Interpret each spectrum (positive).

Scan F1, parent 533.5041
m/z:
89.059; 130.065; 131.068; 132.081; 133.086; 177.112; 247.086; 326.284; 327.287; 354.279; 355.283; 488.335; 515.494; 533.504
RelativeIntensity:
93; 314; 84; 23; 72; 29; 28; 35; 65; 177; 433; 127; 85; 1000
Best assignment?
Ion formula probably C34H65N2O2+. This scan alone may not settle the call. The spectrum may be mixed. It comes off at 3.3 min. CE 35.

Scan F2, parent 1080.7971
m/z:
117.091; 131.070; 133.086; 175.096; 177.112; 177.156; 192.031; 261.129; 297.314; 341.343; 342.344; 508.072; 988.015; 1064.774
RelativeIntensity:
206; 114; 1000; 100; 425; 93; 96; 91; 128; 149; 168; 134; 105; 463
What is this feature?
Tentatively CCCCCCCCCCCCCCCCCCOCCOCCOCCOCCOCCOCCOCCOCCOCCOCCOCCOCCOCCOCCOCCOCCOCCOCCO or a related isomer (C54H110O19, [M+NH4]+). (p = 0.51). It comes off at 3.3 min. CE 35.
Possible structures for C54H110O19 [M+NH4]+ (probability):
- CCCCCCCCCCCCCCCCCCOCCOCCOCCOCCOCCOCCOCCOCCOCCOCCOCCOCCOCCOCCOCCOCCOCCOCCO 30%
- something else 70%

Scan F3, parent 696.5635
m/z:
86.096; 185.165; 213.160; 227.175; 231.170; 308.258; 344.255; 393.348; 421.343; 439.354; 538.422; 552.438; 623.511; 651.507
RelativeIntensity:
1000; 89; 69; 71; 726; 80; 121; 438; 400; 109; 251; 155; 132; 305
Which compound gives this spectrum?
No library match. Formula: undetermined. Precursor loses C2H7N to 651.507. Small ions: 86.096 C5H12N+. Possible markers: 86.096 (leucine or isoleucine immonium). It comes off at 3.3 min. CE 35.

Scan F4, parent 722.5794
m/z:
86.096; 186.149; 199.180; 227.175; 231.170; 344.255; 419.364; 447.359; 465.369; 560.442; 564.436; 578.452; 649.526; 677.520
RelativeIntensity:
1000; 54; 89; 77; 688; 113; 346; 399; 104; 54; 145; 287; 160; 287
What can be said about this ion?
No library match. Formula: undetermined. Precursor loses C2H7N to 677.520. Small ions: 86.096 C5H12N+. Possible markers: 86.096 (leucine or isoleucine immonium). It comes off at 3.3 min. CE 35.

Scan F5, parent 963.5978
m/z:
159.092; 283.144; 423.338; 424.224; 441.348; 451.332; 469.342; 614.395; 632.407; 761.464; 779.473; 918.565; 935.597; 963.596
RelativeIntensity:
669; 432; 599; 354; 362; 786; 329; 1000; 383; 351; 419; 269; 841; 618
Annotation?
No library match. Formula: undetermined. Small ions: 159.092 C10H11N2+. Possible markers: 159.092 (tryptophan immonium). It comes off at 3.3 min. CE 35.

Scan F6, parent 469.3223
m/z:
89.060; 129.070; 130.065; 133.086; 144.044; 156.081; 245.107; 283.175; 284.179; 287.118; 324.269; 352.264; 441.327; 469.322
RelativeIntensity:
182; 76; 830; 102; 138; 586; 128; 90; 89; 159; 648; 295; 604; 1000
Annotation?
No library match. Formula: undetermined. Precursor loses CO to 441.327. Small ions: 156.081 C11H10N+, 130.065 C9H8N+, 129.070 C10H9+, 89.060 C4H9O2+. Possible markers: 130.065 (indole methylene), 89.060 (polyethylene glycol unit). It comes off at 3.4 min. CE 35.

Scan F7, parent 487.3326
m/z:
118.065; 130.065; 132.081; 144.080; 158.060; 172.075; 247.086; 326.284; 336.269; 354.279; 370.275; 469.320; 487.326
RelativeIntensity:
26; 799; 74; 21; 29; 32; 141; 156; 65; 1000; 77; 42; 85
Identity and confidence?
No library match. Ranked ion formulas (unconfirmed): C32H43N2O2+ 0.68. Top candidate: [M+H]+ of C32H42N2O2. If C32H43N2O2+: assigned ions: 354.279 C24H36NO+, 326.284 C23H36N+, 247.086 C16H11N2O+, 130.065 C9H8N+. It comes off at 3.4 min. CE 35.

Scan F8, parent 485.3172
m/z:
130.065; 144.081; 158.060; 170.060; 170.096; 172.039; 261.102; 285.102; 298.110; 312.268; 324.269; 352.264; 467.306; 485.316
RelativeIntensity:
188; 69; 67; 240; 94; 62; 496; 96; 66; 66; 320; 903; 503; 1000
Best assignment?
Fragment formulas: 467.306 C32H39N2O+, 352.264 C24H34NO+, 324.269 C23H34N+, 261.102 C17H13N2O+, 170.060 C11H8NO+, 130.065 C9H8N+. Ion formula probably C32H41N2O2+. (p = 0.69). It comes off at 3.4 min. CE 35.

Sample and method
Source: Homo sapiens
Mass spectrometer: Obitrap ID-X Tribrid
Study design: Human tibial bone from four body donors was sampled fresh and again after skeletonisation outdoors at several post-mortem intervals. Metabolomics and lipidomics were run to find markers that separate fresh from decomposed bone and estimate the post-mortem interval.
Sample: time: 834 days post-mortem; clinical group: deceased body donor; decomposition stage: Skeletonised; method: reversed-phase C18, positive ESI, lipidomics; material: tibial bone
Data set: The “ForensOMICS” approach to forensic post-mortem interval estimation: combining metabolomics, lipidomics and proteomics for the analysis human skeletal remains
